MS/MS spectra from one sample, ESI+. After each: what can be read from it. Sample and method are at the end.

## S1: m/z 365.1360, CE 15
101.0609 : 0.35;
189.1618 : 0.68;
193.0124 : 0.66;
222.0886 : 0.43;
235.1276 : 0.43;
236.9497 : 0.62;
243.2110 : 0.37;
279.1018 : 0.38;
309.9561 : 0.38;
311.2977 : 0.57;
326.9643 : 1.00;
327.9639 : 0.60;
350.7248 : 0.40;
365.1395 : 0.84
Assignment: Fragments with one fitting formula: 101.0609 C5H9O2+. RT = 772 s

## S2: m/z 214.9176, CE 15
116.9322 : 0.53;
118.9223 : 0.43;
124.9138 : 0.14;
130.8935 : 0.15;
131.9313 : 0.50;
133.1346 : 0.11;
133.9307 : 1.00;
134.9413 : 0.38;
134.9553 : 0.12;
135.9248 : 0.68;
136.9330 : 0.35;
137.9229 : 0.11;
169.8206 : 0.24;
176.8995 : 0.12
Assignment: Reads as inorganic or metal-containing ion. A better scan would help confirm this. RT = 807 s

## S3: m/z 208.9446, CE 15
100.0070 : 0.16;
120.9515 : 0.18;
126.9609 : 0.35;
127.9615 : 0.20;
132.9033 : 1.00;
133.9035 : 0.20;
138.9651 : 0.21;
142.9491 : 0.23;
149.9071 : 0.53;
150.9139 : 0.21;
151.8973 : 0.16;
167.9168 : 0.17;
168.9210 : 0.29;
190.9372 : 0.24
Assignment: Reads as inorganic or metal-containing ion. A better scan would help confirm this. The spectrum may be mixed. RT = 820 s

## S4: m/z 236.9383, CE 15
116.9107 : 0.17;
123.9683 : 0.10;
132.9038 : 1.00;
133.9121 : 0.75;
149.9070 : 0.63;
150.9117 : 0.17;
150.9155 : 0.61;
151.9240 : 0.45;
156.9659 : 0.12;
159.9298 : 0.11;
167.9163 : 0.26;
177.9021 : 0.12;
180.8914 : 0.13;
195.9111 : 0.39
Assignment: Reads as inorganic or metal-containing ion. RT = 825 s

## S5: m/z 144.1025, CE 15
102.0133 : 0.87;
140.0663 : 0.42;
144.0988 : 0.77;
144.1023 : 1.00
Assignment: Best ion formula, uncertain: C7H14NO2+. A better scan would help confirm this. RT = 832 s

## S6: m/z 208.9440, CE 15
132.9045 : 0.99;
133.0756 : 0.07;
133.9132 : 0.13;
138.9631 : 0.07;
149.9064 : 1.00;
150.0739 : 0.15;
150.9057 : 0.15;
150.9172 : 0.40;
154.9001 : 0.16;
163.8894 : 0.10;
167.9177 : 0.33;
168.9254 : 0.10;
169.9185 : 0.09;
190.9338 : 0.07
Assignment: Reads as inorganic or metal-containing ion. RT = 851 s

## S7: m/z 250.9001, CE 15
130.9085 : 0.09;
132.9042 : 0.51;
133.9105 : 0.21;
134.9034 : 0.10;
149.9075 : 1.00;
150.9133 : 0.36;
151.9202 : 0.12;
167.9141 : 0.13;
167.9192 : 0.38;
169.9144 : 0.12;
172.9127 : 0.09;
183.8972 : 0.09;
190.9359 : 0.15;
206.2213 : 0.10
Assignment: Reads as inorganic or metal-containing ion. A better scan would help confirm this. RT = 852 s

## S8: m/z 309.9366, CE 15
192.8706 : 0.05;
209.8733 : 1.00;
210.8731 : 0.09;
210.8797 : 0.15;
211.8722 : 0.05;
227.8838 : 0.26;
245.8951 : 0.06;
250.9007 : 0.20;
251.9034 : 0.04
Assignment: Reads as inorganic or metal-containing ion. RT = 855 s

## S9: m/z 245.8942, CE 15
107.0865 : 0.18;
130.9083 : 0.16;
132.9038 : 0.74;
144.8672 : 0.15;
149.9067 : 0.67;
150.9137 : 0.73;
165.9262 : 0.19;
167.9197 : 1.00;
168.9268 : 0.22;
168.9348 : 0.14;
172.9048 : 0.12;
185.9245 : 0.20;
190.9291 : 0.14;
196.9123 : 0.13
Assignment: Reads as inorganic or metal-containing ion. RT = 863 s

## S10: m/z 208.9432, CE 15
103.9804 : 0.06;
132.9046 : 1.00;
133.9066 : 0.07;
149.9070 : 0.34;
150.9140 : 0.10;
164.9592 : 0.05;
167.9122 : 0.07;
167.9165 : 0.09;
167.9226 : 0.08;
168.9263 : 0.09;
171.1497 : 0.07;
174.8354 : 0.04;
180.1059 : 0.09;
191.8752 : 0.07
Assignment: Reads as inorganic or metal-containing ion. RT = 871 s

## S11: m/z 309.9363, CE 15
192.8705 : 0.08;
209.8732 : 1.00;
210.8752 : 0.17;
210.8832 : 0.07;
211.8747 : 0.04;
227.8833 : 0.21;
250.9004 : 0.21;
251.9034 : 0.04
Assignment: Reads as inorganic or metal-containing ion. RT = 874 s

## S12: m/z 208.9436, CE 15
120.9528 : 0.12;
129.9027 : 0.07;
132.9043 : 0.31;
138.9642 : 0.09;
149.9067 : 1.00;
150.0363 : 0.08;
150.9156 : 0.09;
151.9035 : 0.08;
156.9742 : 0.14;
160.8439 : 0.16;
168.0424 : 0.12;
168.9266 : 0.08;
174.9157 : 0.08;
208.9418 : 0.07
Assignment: Reads as inorganic or metal-containing ion. A better scan would help confirm this. RT = 891 s

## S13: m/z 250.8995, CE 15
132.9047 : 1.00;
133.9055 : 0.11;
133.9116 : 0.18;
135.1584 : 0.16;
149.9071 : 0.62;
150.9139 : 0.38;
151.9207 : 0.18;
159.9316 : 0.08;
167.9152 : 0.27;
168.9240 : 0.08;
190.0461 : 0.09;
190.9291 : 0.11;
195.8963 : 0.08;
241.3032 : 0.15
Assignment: Reads as inorganic or metal-containing ion. A better scan would help confirm this. RT = 893 s

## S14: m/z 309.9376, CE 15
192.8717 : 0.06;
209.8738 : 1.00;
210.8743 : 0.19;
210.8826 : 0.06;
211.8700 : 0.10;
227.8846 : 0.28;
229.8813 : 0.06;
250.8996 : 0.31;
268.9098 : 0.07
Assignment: Reads as inorganic or metal-containing ion. RT = 894 s

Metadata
Instrument: Waters SYNAPT G2-S
